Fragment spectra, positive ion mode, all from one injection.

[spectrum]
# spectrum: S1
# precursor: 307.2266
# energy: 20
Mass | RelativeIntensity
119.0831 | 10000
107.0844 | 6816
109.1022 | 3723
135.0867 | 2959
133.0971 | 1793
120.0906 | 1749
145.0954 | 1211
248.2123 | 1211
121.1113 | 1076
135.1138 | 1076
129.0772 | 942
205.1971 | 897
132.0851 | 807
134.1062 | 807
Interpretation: Tentative composition C19H31O3+. Some main peaks are unassigned, so the spectrum may be mixed. It comes off at 80 s.

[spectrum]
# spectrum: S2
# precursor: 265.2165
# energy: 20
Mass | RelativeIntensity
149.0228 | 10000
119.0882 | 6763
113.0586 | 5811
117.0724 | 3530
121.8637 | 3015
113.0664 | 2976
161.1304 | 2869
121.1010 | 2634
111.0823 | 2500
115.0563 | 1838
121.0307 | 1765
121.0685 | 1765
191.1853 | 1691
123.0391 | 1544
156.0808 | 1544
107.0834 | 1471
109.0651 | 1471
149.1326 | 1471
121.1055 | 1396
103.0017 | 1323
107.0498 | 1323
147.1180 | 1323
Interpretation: Tentative composition C17H29O2+. This scan alone may not settle the call. Some main peaks are unassigned, so the spectrum may be mixed. It comes off at 80 s.

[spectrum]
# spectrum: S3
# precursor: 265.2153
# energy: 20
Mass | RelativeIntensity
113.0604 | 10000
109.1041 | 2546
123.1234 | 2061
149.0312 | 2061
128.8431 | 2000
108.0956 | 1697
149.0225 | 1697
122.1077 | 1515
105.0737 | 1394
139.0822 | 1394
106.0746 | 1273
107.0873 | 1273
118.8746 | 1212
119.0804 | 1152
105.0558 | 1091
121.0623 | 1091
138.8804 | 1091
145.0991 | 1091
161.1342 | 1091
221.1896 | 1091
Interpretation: Tentative composition C17H29O2+. This scan alone may not settle the call. Some main peaks are unassigned, so the spectrum may be mixed. It comes off at 80 s.

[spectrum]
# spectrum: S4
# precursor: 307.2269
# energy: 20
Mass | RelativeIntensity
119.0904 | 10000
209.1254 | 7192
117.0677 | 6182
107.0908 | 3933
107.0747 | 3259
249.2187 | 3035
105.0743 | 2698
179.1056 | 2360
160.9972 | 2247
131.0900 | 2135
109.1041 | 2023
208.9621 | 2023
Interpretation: Tentative composition C19H31O3+. This scan alone may not settle the call. Some main peaks are unassigned, so the spectrum may be mixed. It comes off at 81 s.

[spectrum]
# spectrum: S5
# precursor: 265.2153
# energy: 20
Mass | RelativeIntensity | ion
113.0606 | 10000 | C6H9O2+ (loss of C11H20)
121.1036 | 4448 | 
133.1027 | 2502 | 
131.0926 | 2189 | 
149.0289 | 1460 | 
107.0855 | 1425 | C8H11+ (loss of C9H18O2)
109.0934 | 973 | 
147.8589 | 869 | 
119.0916 | 834 | 
122.1101 | 834 | 
135.1192 | 834 | 
218.1930 | 730 | 
103.0508 | 695 | 
105.0680 | 695 | 
149.1334 | 695 | C11H17+ (loss of C6H12O2)
145.0985 | 660 | 
147.1196 | 660 | 
177.1389 | 660 | 
203.1695 | 626 | 
Interpretation: Tentative composition C17H29O2+. This scan alone may not settle the call. Confidence 0.79. It comes off at 81 s.
Possible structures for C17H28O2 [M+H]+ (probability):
Guaiol acetate, CC(=O)OC(C)(C)C1CCC(C)C2=C(C1)C(C)CC2: 0.14
11-(3,3-dimethyloxiran-2-yl)-5,9-dimethylundeca-4,8-dienal, CC(=CCCC=O)CCC=C(C)CCC1OC1(C)C: 0.03
other: 0.83

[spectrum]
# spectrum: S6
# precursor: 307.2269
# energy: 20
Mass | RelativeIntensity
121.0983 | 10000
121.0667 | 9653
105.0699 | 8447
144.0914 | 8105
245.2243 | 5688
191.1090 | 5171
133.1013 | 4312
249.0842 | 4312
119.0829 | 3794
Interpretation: Tentative composition C19H31O3+. Some main peaks are unassigned, so the spectrum may be mixed. It comes off at 81 s.

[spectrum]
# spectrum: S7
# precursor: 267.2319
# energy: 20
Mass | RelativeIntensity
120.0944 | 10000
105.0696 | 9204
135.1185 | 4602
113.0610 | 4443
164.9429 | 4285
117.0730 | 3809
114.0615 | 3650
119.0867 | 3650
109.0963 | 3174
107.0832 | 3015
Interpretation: Likely formula C17H30O2 ([M+H]+, ion C17H31O2+). It comes off at 81 s.

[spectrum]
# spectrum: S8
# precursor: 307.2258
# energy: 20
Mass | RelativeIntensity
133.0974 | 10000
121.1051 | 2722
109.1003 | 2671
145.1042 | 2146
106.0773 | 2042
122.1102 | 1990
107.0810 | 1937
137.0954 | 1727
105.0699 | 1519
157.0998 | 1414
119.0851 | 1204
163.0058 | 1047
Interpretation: Tentative composition C19H31O3+. This scan alone may not settle the call. Some main peaks are unassigned, so the spectrum may be mixed. It comes off at 81 s.

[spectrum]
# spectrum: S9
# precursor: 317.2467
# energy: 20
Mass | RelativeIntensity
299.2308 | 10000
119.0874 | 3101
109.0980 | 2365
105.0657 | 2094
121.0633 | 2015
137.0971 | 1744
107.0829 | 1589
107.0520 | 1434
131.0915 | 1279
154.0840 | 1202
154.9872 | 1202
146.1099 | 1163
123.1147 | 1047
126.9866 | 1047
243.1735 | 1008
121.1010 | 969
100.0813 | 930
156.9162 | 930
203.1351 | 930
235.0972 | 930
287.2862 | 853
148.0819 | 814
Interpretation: Ion formula C21H33O2+; adduct and structure open. Some main peaks are unassigned, so the spectrum may be mixed. It comes off at 82 s.

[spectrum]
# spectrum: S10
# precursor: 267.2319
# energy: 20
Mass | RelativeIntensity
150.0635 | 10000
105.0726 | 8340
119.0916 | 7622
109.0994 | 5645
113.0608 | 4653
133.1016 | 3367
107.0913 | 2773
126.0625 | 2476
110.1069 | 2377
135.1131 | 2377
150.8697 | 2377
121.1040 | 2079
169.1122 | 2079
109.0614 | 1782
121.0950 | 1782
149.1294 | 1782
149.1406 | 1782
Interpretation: Tentative composition C17H31O2+. Some main peaks are unassigned, so the spectrum may be mixed. It comes off at 82 s.

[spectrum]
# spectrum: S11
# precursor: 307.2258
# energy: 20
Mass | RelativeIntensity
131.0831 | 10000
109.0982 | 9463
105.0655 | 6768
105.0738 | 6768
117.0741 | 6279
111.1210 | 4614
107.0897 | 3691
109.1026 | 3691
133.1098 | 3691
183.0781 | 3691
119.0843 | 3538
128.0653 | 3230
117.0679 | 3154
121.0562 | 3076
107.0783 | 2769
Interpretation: Ion formula C19H31O3+; adduct and structure open. This scan alone may not settle the call. Some main peaks are unassigned, so the spectrum may be mixed. It comes off at 82 s.

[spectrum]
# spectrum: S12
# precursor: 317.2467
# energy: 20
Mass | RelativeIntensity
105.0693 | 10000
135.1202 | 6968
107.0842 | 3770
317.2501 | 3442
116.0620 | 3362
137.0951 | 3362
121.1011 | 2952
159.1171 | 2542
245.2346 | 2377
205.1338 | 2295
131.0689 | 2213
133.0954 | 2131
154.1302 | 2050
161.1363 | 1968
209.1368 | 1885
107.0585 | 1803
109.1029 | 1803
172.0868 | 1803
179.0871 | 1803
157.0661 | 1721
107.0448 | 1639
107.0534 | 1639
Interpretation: Ion formula C21H33O2+; adduct and structure open. Some main peaks are unassigned, so the spectrum may be mixed. It comes off at 82 s.

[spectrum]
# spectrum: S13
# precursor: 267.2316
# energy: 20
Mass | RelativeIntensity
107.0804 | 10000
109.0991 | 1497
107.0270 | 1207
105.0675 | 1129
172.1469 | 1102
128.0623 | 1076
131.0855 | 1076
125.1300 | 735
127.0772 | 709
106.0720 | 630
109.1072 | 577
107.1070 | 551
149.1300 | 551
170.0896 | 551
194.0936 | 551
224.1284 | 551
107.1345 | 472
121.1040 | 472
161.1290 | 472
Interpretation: Tentative composition C17H31O2+. This scan alone may not settle the call. Some main peaks are unassigned, so the spectrum may be mixed. It comes off at 82 s.

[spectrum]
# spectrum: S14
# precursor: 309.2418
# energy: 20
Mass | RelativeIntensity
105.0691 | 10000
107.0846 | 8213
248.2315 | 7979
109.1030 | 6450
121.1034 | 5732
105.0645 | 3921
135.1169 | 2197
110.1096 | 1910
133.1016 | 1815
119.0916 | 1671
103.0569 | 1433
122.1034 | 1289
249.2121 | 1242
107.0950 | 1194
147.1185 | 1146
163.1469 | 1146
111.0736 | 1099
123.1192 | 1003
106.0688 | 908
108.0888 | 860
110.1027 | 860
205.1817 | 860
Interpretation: Tentative composition C19H33O3+. Some main peaks are unassigned, so the spectrum may be mixed. It comes off at 83 s.

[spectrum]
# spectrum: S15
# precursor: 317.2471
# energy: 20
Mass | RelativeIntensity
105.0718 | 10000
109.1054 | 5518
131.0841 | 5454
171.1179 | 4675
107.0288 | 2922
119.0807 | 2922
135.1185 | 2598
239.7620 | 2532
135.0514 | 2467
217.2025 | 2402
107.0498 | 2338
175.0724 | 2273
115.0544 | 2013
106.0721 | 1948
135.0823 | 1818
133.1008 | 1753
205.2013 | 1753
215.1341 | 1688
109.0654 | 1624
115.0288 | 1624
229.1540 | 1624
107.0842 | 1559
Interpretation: Ion formula C21H33O2+; adduct and structure open. Some main peaks are unassigned, so the spectrum may be mixed. It comes off at 83 s.

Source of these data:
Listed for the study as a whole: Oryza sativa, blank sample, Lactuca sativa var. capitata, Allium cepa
MS platform: Waters Xevo G2 Q-Tof
This injection: organism: Persea americana; tissue: seed
Study: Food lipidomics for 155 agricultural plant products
